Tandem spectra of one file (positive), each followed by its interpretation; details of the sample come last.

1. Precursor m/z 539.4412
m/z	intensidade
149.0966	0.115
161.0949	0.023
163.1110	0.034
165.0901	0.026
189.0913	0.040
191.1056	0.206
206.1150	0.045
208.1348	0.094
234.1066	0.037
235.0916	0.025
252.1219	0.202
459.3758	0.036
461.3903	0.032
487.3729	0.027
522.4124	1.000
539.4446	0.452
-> Tentative composition C31H59N2O5+. (p = 0.56). Elutes at 298 s.
Fragment ions: 539.4446 C31H59N2O5+ precursor; 522.4124 C31H56NO5+ (NH3 lost); 252.1219 C13H18NO4+; 191.1056 C12H15O2+; 189.0913 C12H13O2+; 149.0966 C10H13O+

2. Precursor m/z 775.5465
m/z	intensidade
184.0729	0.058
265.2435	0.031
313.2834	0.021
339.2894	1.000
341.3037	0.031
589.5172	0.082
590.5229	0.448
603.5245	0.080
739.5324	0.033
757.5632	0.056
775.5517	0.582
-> Tentative composition C42H80O10P+. Elutes at 344 s.
Fragment ions: 775.5517 C42H80O10P+ precursor; 589.5172 C38H69O4+; 339.2894 C21H39O3+

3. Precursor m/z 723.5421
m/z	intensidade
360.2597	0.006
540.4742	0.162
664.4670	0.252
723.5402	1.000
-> Tentatively the lipid SM 34:2;O2 (C39H77N2O6P, [M+Na]+). (p = 0.55). Elutes at 316 s.
Fragment ions: 723.5402 C39H77N2NaO6P+ precursor; 664.4670 C36H68NNaO6P+ (C3H9N lost)

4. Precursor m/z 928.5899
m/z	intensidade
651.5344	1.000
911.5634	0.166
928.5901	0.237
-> Tentatively the lipid PI 40:6 (C49H83O13P, [M+NH4]+). This scan alone may not settle the call. (p = 0.53). Elutes at 333 s.
Fragment ions: 928.5901 C49H87NO13P+ precursor; 911.5634 C49H84O13P+ (NH3 lost)

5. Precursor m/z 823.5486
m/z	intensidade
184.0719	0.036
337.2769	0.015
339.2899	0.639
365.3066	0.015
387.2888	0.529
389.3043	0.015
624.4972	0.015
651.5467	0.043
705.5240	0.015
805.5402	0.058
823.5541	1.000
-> Likely formula C46H79O10P ([M+H]+, ion C46H80O10P+). Class: Glycerophospholipids. (p = 0.90). Elutes at 322 s.
Fragment ions: 823.5541 C46H80O10P+ precursor; 805.5402 C46H78O9P+ (H2O lost); 651.5467 C40H76O4P+; 387.2888 C25H39O3+; 339.2899 C21H39O3+

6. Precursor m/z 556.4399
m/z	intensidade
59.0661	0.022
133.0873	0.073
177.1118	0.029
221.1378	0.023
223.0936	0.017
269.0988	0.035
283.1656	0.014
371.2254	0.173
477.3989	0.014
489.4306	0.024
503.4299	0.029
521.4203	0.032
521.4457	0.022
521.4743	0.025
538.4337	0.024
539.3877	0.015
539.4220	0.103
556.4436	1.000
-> Tentative composition C28H62NO9+. (p = 0.89). Elutes at 293 s.
Fragment ions: 556.4436 C28H62NO9+ precursor; 538.4337 C28H60NO8+ (H2O lost); 371.2254 C16H35O9+; 221.1378 C10H21O5+; 177.1118 C8H17O4+

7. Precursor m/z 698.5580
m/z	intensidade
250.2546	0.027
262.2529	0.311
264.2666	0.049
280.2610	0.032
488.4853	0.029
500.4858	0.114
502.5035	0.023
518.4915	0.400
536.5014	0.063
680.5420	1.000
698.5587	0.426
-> Tentatively the lipid HexCer 34:2;O2 (C40H75NO8, [M+H]+). (p = 0.52). Elutes at 338 s.
Fragment ions: 698.5587 C40H76NO8+ precursor; 680.5420 C40H74NO7+ (H2O lost); 536.5014 C34H66NO3+; 518.4915 C34H64NO2+; 500.4858 C34H62NO+; 264.2666 C18H34N+; 262.2529 C18H32N+

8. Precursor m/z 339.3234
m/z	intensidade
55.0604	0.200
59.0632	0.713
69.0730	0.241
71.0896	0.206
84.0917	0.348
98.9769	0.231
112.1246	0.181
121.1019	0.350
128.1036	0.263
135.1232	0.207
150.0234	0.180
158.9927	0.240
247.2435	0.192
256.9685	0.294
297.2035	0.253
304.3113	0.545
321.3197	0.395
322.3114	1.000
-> Composition C22H43O2+; not identified further. This scan alone may not settle the call. Elutes at 295 s.

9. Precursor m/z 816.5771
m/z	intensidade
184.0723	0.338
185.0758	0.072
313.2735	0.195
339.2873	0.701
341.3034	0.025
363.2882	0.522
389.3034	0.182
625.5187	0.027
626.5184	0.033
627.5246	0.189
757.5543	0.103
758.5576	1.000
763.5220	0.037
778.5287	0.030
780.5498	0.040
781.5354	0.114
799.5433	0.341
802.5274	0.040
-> Composition C44H83NO10P+; not identified further. Class: Glycerophospholipids. (p = 0.98). Elutes at 337 s.
Fragment ions: 799.5433 C44H80O10P+ (NH3 lost); 781.5354 C44H78O9P+ (H2O + NH3 lost); 389.3034 C25H41O3+; 363.2882 C23H39O3+; 339.2873 C21H39O3+; 313.2735 C19H37O3+; 184.0723 C5H15NO4P+

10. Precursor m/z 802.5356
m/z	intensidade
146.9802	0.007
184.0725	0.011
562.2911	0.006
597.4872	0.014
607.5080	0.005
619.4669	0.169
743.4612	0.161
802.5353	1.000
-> Probably PC 36:5, C44H78NO8P, as [M+Na]+. (p = 0.86). Elutes at 337 s.
Fragment ions: 802.5353 C44H78NNaO8P+ precursor; 743.4612 C41H69NaO8P+ (C3H9N lost)

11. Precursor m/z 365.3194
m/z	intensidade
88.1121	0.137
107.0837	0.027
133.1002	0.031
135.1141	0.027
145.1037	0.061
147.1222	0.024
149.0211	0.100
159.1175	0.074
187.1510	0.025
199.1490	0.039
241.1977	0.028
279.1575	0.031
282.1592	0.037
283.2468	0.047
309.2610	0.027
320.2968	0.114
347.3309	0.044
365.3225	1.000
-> Composition C27H41+; not identified further. This scan alone may not settle the call. Elutes at 293 s.

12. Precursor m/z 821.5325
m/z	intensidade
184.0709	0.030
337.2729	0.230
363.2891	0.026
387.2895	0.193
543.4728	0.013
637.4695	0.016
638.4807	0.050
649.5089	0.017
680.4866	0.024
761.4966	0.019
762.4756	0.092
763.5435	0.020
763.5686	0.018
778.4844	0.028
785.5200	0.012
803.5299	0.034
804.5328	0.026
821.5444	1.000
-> Likely formula C46H77O10P ([M+H]+, ion C46H78O10P+). Class: Glycerophospholipids. (p = 0.86). Elutes at 297 s.
Fragment ions: 387.2895 C25H39O3+; 363.2891 C23H39O3+; 337.2729 C21H37O3+

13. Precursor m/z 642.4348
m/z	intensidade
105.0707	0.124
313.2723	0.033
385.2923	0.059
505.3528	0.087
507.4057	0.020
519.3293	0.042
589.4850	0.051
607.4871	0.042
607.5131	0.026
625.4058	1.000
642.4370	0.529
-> Tentative composition C38H60NO7+. (p = 0.51). Elutes at 296 s.
Fragment ions: 642.4370 C38H60NO7+ precursor; 625.4058 C38H57O7+ (NH3 lost); 519.3293 C30H47O7+; 505.3528 C30H49O6+; 385.2923 C22H41O5+; 105.0707 C8H9+
Ranked candidates for C38H56O7 [M+NH4]+: CCCCCCCCCCCCCCCC(=O)OCC(O)C1OC(c2ccc(C)cc2)OC2COC(c3ccc(C)cc3)OC21 (in silico), p=0.10; other, p=0.90

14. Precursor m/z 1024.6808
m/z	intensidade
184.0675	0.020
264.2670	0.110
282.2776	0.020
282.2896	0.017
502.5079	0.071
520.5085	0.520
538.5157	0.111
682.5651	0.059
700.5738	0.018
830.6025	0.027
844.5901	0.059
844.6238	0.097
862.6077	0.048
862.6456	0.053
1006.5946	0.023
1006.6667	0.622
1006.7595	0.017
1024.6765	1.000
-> [M+H]+ of C52H97NO18; a weak lead is iGb3Cer d18:1/16:0, CCCCCCCCCCCCCC=CC(O)C(COC1OC(CO)C(OC2OC(CO)C(O)C(OC3OC(CO)C(O)C(O)C3O)C2O)C(O)C1O)NC(=O)CCCCCCCCCCCCCCC or something close to it. Class: Sphingolipids. (p = 0.53). Elutes at 340 s.
Fragment ions: 1024.6765 C52H98NO18+ precursor; 1006.6667 C52H96NO17+ (H2O lost); 862.6456 C50H88NO10+; 844.6238 C50H86NO9+; 844.5901 C49H82NO10+; 830.6025 C45H84NO12+; 682.5651 C40H76NO7+; 264.2670 C18H34N+
Ranked candidates for C52H97NO18 [M+H]+: CCCCCCCCCCCCCC=CC(O)C(COC1OC(CO)C(OC2OC(CO)C(OC3OC(CO)C(O)C(O)C3O)C(O)C2O)C(O)C1O)NC(=O)CCCCCCCCCCCCCCC, p=0.27; iGb3Cer d18:1/16:0, CCCCCCCCCCCCCC=CC(O)C(COC1OC(CO)C(OC2OC(CO)C(O)C(OC3OC(CO)C(O)C(O)C3O)C2O)C(O)C1O)NC(=O)CCCCCCCCCCCCCCC, p=0.07; CCCCCCCCCCCCCC=CC(O)C(COC1OC(COC2OC(COC3OC(CO)C(O)C(O)C3O)C(O)C(O)C2O)C(O)C(O)C1O)NC(=O)CCCCCCCCCCCCCCC, p=0.04; other, p=0.62

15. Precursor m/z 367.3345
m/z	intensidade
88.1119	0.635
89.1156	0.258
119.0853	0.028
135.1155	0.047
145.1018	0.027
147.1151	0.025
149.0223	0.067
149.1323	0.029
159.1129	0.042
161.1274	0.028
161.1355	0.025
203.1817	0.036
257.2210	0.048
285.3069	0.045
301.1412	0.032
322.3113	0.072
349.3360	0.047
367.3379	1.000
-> Mass differences fit CH3NO to 322.3113. Fragments with one fitting formula: 88.1119 C5H14N+. No formula scored well. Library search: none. Elutes at 320 s.

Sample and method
Organism: Mus musculus
Study design: Macrophages from wild type and RAGE knockout mice were left untreated or exposed to BSA control, palmitate plus oleate, or conditioned media from adipocytes treated with BSA or palmitate plus oleate. The study examines how fatty acids and genotype affect macrophage lipid levels, with 4 replicates per group.
Material: macrophages
Genotype: RAGE knockout
Method: QTOF positive mode
Project: Metabolomics Workbench ST000684 - GNPS - Effect of fatty acids on macrophage (wild type versus knockout) lipid levels
